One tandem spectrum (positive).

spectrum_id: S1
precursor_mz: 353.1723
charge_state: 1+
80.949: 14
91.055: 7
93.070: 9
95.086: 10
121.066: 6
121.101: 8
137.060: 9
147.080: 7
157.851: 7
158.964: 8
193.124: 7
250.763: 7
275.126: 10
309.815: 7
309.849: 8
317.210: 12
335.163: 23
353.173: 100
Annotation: Ion formula probably C20H26NaO4+. Eluted at 4.8 min.
Assigned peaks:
m/z 91.055 C7H7+
m/z 93.070 C7H9+
m/z 95.086 C7H11+
m/z 121.066 C8H9O+
m/z 121.101 C9H13+
m/z 137.060 C8H9O2+
m/z 147.080 C10H11O+
m/z 275.126 C14H20NaO4+ (C6H6 lost)
m/z 335.163 C20H24NaO3+ (H2O lost)
m/z 353.173 C20H26NaO4+ precursor

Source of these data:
Source: Stachytarpheta cayennensis
Instrument: Q Exactive
Sample metadata: material: plant; method: C18 reverse phase, positive mode, Q Exactive; extract: methanol-water (4:1); latitude and longitude as deposited: 21.64 N, 158.07 W
Title: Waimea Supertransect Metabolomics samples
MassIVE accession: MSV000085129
